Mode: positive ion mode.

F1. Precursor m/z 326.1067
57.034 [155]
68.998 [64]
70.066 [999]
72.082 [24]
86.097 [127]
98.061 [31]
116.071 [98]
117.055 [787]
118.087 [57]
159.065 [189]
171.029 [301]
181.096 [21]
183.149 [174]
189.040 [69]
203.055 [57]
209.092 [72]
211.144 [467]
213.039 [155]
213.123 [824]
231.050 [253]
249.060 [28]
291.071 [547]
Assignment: Losses from the precursor: H2O + NH3 to 291.071. Low-mass fragments fit 118.087 C5H12NO2+, 117.055 C5H9O3+, 116.071 C5H10NO2+, 86.097 C5H12N+, 70.066 C4H8N+, 57.034 C3H5O+. Often a marker: 70.066 (proline immonium); isomers are possible. No confident formula. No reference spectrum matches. The spectrum may be mixed. Retention time: 268 s.

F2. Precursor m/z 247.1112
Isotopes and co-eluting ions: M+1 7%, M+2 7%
56.050 [306] [C3H6N+]
61.012 [302] [C2H5S+]
70.066 [404] [C4H8N+]
72.082 [70] [C4H10N+]
81.086 [24]
86.097 [36]
95.061 [30]
104.053 [730] [C4H10NS+]
116.071 [999] [C5H10NO2+]
124.087 [43]
125.071 [37]
130.065 [123] [C9H8N+]
144.102 [28]
159.072 [24]
159.091 [25]
167.082 [43] [C8H11N2O2+ (C2H8OS lost)]
172.097 [22]
180.794 [24]
181.097 [21]
188.069 [21]
199.107 [91] [C9H15N2O3+ (CH4S lost)]
201.102 [154]
216.872 [22]
247.111 [688] [C10H19N2O3S+ precursor]
Assignment: [M+H]+ of C10H18N2O3S; probably Methionylproline, CSCCC(N)C(=O)N1CCCC1C(=O)O or a near isomer. Confidence 0.74. Retention time: 278 s.
Chance of each structure for C10H18N2O3S [M+H]+: Methionylproline, CSCCC(N)C(=O)N1CCCC1C(=O)O, p=74%; not listed, p=26%

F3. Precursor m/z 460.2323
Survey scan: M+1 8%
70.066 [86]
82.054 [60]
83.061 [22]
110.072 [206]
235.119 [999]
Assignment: Low-mass fragments fit 70.066 C4H8N+. No confident formula. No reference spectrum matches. Retention time: 289 s.

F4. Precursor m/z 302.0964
67.055 [18] [C5H7+]
70.066 [50] [C4H8N+]
79.055 [8]
80.050 [8]
81.071 [16] [C6H9+]
91.055 [21] [C7H7+]
93.058 [29]
94.066 [28] [C6H8N+]
96.081 [17] [C6H10N+]
108.081 [95] [C7H10N+]
109.089 [8]
114.056 [17] [C5H8NO2+]
116.071 [25] [C5H10NO2+]
117.058 [17]
124.076 [8]
130.066 [23] [C9H8N+]
132.081 [62] [C9H10N+]
134.060 [8]
135.055 [209] [C7H7N2O+ (piece *c1nc2ccc(O)cc2[nH]1)]
136.076 [95] [C8H10NO+ (piece *Cc1[nH]cc(C)c(=O)c1C)]
137.084 [65] [C8H11NO+•]
140.053 [13]
144.081 [15]
154.086 [80] [C8H12NO2+]
159.092 [97] [C10H11N2+]
168.048 [377] [C8H10NOS+ (piece *SCc1[nH]cc(C)c(=O)c1C)]
170.060 [26] [C11H8NO+]
269.115 [82] [C15H15N3O2+•]
285.124 [139]
302.096 [999] [C15H16N3O2S+ precursor]
Assignment: Likely Cc1c[nH]c(CSc2nc3ccc(O)cc3[nH]2)c(C)c1=O (C15H15N3O2S, [M+H]+). Confidence 0.72. The spectrum may be mixed. Retention time: 298 s.
Chance of each structure for C15H15N3O2S [M+H]+: Cc1c[nH]c(CSc2nc3ccc(O)cc3[nH]2)c(C)c1=O, p=72%; not listed, p=28%

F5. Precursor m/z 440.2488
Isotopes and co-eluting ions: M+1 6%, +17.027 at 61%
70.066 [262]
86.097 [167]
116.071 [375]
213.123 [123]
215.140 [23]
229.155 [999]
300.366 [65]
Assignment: Low-mass fragments fit 116.071 C5H10NO2+, 86.097 C5H12N+, 70.066 C4H8N+. Often a marker: 86.097 (leucine or isoleucine immonium), 70.066 (proline immonium); isomers are possible. No confident formula. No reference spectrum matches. Retention time: 324 s.

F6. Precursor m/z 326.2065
69.071 [27]
70.066 [999] [C4H8N+]
77.940 [22]
86.097 [142] [C5H12N+]
98.060 [37]
116.071 [104] [C5H10NO2+]
118.087 [27]
183.149 [286] [C10H19N2O+]
211.144 [493] [C11H19N2O2+]
213.124 [883] [C10H17N2O3+]
326.208 [667] [C16H28N3O4+ precursor]
Assignment: [M+H]+ of C16H27N3O4; a weak lead is Ile-Pro-Pro, CCC(C)C(N)C(=O)N1CCCC1C(=O)N1CCCC1C(=O)O or something close to it. Likely class: Polypeptides. Confidence 0.57. The spectrum may be mixed. Retention time: 326 s.
Chance of each structure for C16H27N3O4 [M+H]+: Ile-Pro-Pro, CCC(C)C(N)C(=O)N1CCCC1C(=O)N1CCCC1C(=O)O, p=57%; Leu-Pro-Pro, CC(C)CC(N)C(=O)N1CCCC1C(=O)N1CCCC1C(=O)O, p=13%; not listed, p=30%

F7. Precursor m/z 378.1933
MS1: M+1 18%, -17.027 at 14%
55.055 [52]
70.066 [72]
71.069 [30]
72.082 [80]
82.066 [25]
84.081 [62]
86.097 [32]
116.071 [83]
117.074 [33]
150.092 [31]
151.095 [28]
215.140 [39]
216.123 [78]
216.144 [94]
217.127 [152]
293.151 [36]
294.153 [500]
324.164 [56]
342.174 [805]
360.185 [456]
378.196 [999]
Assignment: Losses from the precursor: H2O to 360.185. Low-mass fragments fit 116.071 C5H10NO2+, 84.081 C5H10N+, 72.082 C4H10N+, 70.066 C4H8N+, 55.055 C4H7+. Candidate ion formulas, none certain: C17H32NO6S+ 0.12. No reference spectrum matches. Retention time: 329 s.

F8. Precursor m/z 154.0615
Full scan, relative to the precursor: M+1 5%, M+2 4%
68.014 [178] [C3H2NO+ (C3H6N2O lost)]
68.990 [6]
69.032 [6]
69.045 [34] [C3H5N2+ (C3H3NO2 lost)]
74.928 [6]
74.988 [8]
77.945 [7]
84.081 [9]
93.902 [6]
95.025 [243] [C4H3N2O+ (C2H5NO lost)]
95.061 [59] [C5H7N2+ (CHNO2 lost)]
108.081 [21]
110.072 [10]
112.051 [6]
112.087 [8]
113.035 [20] [C4H5N2O2+ (C2H3N lost)]
136.051 [182] [C6H6N3O+ (H2O lost)]
136.076 [223]
154.061 [999] [C6H8N3O2+ precursor]
Assignment: Tentatively 4-amino-2-methylpyrimidine-5-carboxylic acid, Cc1ncc(C(=O)O)c(N)n1 (C6H7N3O2, [M+H]+). Confidence 0.69. Retention time: 330 s.
Chance of each structure for C6H7N3O2 [M+H]+: 4-amino-2-methylpyrimidine-5-carboxylic acid, Cc1ncc(C(=O)O)c(N)n1, p=69%; not listed, p=31%

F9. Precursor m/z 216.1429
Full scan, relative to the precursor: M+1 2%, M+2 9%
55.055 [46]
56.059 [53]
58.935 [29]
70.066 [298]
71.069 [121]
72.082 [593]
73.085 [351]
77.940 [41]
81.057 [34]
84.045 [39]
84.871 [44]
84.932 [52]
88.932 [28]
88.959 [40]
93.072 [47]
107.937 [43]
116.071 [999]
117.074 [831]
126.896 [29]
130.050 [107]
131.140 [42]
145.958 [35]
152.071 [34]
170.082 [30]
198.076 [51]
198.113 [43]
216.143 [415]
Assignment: [M+H]+ of C10H18N2O3; probably Valylproline, CC(C)C(N)C(=O)N1CCCC1C(=O)O or a near isomer. The selected precursor is its M+1 isotope peak. Confidence 0.71. Retention time: 338 s.

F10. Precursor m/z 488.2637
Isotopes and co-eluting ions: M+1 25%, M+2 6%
69.034 [13] [C4H5O+]
69.071 [59] [C5H9+]
70.066 [300] [C4H8N+]
78.003 [12]
86.097 [48] [C5H12N+]
96.045 [25] [C5H6NO+]
97.029 [16] [C5H5O2+]
98.061 [34] [C5H8NO+]
98.097 [47] [C6H12N+]
112.040 [12] [C5H6NO2+]
116.071 [24] [C5H10NO2+]
126.055 [24] [C6H8NO2+]
128.108 [14] [C7H14NO+]
164.108 [14] [C10H14NO+]
194.118 [42] [C11H16NO2+]
212.127 [50]
213.124 [188] [C10H17N2O3+]
230.139 [163] [C11H20NO4+]
239.102 [11]
248.151 [53] [C11H22NO5+]
261.160 [124] [C15H21N2O2+]
289.154 [38]
291.136 [12]
291.169 [102]
300.367 [32]
309.181 [167] [C16H25N2O4+]
319.166 [11]
326.208 [11]
327.191 [11]
337.176 [42] [C17H25N2O5+]
339.154 [32] [C16H23N2O6+]
404.219 [168] [C21H30N3O5+ (CH8O4 lost)]
434.230 [80] [C22H32N3O6+ (3 H2O lost)]
452.240 [210] [C22H34N3O7+ (2 H2O lost)]
470.250 [125] [C22H36N3O8+ (H2O lost)]
488.261 [999] [C22H38N3O9+ precursor]
Assignment: Ion formula probably C22H38N3O9+. Confidence 0.59. Retention time: 354 s.
Chance of each structure for C22H37N3O9 [M+H]+: CCC(C)C(NCC(=O)C(O)C(O)C(O)CO)C(=O)N1CCCC1C(=O)N1CCCC1C(=O)O (in silico), p=11%; not listed, p=89%

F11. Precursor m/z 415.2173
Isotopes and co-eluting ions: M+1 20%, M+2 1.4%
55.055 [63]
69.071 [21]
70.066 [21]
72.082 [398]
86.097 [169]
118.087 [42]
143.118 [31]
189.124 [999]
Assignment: Low-mass fragments fit 86.097 C5H12N+, 72.082 C4H10N+, 55.055 C4H7+. Often a marker: 86.097 (leucine or isoleucine immonium); isomers are possible. No confident formula. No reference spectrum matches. Retention time: 358 s.

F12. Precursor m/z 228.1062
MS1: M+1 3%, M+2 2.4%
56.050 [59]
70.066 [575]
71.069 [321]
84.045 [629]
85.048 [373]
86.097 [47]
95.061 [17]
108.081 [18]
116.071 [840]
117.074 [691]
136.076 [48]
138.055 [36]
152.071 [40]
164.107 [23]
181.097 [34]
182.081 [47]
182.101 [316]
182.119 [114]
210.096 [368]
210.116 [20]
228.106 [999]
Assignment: Composition C10H15N2O4+; not identified further. The selected precursor is its M+1 isotope peak. Retention time: 366 s.

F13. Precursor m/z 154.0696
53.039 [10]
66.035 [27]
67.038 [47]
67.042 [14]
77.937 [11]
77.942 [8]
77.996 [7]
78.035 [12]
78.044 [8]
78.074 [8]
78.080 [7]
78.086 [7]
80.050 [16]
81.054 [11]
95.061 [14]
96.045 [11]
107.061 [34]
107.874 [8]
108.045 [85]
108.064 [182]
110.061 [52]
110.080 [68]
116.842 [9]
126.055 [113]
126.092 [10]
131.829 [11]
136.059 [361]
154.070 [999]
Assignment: Composition C7H9N2O2+; not identified further. The selected precursor is its M+1 isotope peak. The spectrum may be mixed. Retention time: 370 s.

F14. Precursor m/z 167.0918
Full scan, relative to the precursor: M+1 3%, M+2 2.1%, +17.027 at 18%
54.915 [26]
57.034 [999] [C3H5O+]
72.044 [26]
75.045 [871] [C3H7O2+ (C3H8O3 lost)]
87.045 [38]
93.055 [644] [C3H9O3+ (C3H6O2 lost)]
104.014 [31]
107.878 [29]
110.035 [144]
121.076 [32]
121.085 [30]
140.034 [53]
149.082 [40] [C6H13O4+ (H2O lost)]
Assignment: Likely Diglycerol, OCC(O)COCC(O)CO (C6H14O5, [M+H]+). Confidence 0.71. Retention time: 373 s.
Chance of each structure for C6H14O5 [M+H]+: Diglycerol, OCC(O)COCC(O)CO, p=71%; not listed, p=29%

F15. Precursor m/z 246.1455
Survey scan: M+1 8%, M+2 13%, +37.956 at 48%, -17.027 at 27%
58.030 [59] [C2H4NO+]
59.037 [49]
69.071 [134] [C5H9+]
70.030 [21]
72.082 [134] [C4H10N+]
86.097 [737] [C5H12N+]
87.032 [192]
87.056 [110] [C3H7N2O+]
96.081 [23]
98.097 [21]
110.024 [47] [C5H4NO2+]
114.055 [23]
131.058 [131]
132.102 [93] [C6H14NO2+]
133.061 [236] [C4H9N2O3+]
141.102 [64] [C7H13N2O+]
143.118 [128] [C7H15N2O+]
144.102 [23]
147.077 [22]
166.087 [120] [C9H12NO2+ (CH8N2O2 lost)]
171.113 [81] [C8H15N2O2+ (C2H5NO2 lost)]
182.118 [160]
183.113 [23]
187.108 [186] [C8H15N2O3+ (C2H5NO lost)]
200.128 [999]
210.112 [57]
212.092 [236]
218.139 [225]
228.123 [737]
229.118 [263] [C10H17N2O4+ (NH3 lost)]
Assignment: Ion C10H20N3O4+, likely [M+H]+ of C10H19N3O4; structure open. Confidence 0.95. Retention time: 376 s.

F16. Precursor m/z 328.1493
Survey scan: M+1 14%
56.050 [79] [C3H6N+]
70.066 [864] [C4H8N+]
74.061 [162] [C3H8NO+]
84.045 [311] [C4H6NO+]
102.056 [222] [C4H8NO2+]
105.070 [30]
114.067 [71] [C4H8N3O+]
116.071 [57] [C5H10NO2+]
120.066 [999] [C4H10NO3+]
130.066 [47] [C9H8N+]
132.081 [144] [C9H10N+]
178.086 [253] [C10H12NO2+]
181.097 [428] [C9H13N2O2+]
209.092 [512] [C10H13N2O3+]
215.140 [54] [C10H19N2O3+]
217.118 [29]
292.118 [31]
310.138 [236]
328.147 [239]
Assignment: Ion C14H22N3O6+, likely [M+H]+ of C14H21N3O6; structure open. Confidence 0.75. Retention time: 402 s.

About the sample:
Organism: Homo sapiens
Mass spectrometer: Thermo Q Exactive HF hybrid Orbitrap
Time: infancy
Clinical group: peanut allergic
Material: feces
Sample: allergic infant: Allergic infant; chromatography: HILIC; SeQuant ZIC-pHILIC (150 x 2.1 mm,5um)
Study: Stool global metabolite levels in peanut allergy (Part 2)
